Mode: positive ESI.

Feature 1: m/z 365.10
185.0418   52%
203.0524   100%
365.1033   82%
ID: Unassigned. Observed at 10.1 min.

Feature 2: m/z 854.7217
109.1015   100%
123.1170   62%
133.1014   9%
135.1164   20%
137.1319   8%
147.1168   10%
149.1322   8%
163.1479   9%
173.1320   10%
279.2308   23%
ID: Fragments with one fitting formula: 173.1320 C13H17+, 163.1479 C12H19+, 149.1322 C11H17+, 147.1168 C11H15+, 137.1319 C10H17+, 135.1164 C10H15+, 133.1014 C10H13+, 123.1170 C9H15+, 109.1015 C8H13+. Observed at 10.0 min.

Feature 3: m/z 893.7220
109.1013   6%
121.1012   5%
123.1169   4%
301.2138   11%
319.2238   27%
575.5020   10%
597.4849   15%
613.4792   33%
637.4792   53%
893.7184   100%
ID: Fragments with one fitting formula: 123.1169 C9H15+, 109.1013 C8H13+. Observed at 11.4 min.

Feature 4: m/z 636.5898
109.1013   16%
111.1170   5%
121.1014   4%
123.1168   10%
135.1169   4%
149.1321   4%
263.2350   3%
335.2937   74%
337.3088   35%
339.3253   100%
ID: Fragments with one fitting formula: 123.1168 C9H15+, 111.1170 C8H15+, 109.1013 C8H13+. Observed at 10.6 min.

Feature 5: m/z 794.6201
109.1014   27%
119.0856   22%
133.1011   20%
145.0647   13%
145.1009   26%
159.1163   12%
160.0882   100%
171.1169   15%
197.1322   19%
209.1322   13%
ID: Fragments with one fitting formula: 171.1169 C13H15+, 159.1163 C12H15+, 145.1009 C11H13+, 133.1011 C10H13+, 119.0856 C9H11+, 109.1014 C8H13+. Observed at 9.9 min.

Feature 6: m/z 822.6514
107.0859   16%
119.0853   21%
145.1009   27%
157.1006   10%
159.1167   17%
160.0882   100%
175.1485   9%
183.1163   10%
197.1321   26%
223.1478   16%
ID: Fragments with one fitting formula: 159.1167 C12H15+, 157.1006 C12H13+, 145.1009 C11H13+, 119.0853 C9H11+, 107.0859 C8H11+. Observed at 10.8 min.

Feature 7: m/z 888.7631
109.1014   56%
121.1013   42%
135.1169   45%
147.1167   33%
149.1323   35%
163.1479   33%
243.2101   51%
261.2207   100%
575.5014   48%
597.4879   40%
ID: Fragments with one fitting formula: 163.1479 C12H19+, 149.1323 C11H17+, 147.1167 C11H15+, 135.1169 C10H15+, 109.1014 C8H13+. Observed at 11.3 min.

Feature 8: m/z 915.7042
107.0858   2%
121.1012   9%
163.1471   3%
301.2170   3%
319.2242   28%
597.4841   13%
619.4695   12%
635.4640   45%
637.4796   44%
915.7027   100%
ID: Fragments with one fitting formula: 107.0858 C8H11+. Observed at 9.9 min.

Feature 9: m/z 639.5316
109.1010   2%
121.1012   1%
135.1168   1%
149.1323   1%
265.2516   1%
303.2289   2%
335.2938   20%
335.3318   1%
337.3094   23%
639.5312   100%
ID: Fragments with one fitting formula: 109.1010 C8H13+. Observed at 9.9 min.

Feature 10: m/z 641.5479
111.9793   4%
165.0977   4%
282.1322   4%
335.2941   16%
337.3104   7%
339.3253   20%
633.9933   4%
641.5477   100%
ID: Not annotated. Observed at 10.6 min.

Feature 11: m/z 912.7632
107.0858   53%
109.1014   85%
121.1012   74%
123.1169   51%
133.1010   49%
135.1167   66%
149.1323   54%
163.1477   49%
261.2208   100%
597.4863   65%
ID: Fragments with one fitting formula: 163.1477 C12H19+, 149.1323 C11H17+, 135.1167 C10H15+, 133.1010 C10H13+, 123.1169 C9H15+, 109.1014 C8H13+, 107.0858 C8H11+. Observed at 10.4 min.

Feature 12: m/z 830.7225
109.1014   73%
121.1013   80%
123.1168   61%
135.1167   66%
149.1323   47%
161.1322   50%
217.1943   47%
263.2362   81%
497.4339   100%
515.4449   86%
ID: Fragments with one fitting formula: 161.1322 C12H17+, 149.1323 C11H17+, 135.1167 C10H15+, 123.1168 C9H15+, 109.1014 C8H13+. Observed at 10.3 min.

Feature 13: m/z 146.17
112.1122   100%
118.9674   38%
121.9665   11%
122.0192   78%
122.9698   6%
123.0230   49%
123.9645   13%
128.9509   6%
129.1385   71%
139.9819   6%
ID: Not annotated. Observed at 11.7 min.

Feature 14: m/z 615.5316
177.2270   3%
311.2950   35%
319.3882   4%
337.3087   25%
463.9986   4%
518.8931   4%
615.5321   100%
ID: No confident match or formula. Observed at 10.6 min.

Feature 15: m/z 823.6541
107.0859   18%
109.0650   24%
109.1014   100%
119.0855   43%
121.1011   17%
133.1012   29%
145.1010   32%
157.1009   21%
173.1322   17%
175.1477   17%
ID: Fragments with one fitting formula: 173.1322 C13H17+, 157.1009 C12H13+, 145.1010 C11H13+, 133.1012 C10H13+, 119.0855 C9H11+, 109.1014 C8H13+, 109.0650 C7H9O+, 107.0859 C8H11+. Observed at 10.0 min.

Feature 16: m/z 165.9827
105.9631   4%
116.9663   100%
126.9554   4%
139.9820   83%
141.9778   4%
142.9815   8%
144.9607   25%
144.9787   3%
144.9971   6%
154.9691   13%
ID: Reads as inorganic or metal-containing ion. (p = 0.80). Observed at 11.8 min.

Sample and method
The study covers: Homo sapiens, Felis catus
MS platform: qExactive
Preparation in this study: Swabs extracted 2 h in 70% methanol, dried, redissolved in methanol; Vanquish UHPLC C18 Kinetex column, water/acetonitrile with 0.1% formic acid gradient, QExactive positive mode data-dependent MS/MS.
Extract: 70% methanol swab extract
Method: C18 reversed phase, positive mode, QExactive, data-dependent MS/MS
Project: Fermentation Festival Samples GNPS
Tags: Fermentation
MassIVE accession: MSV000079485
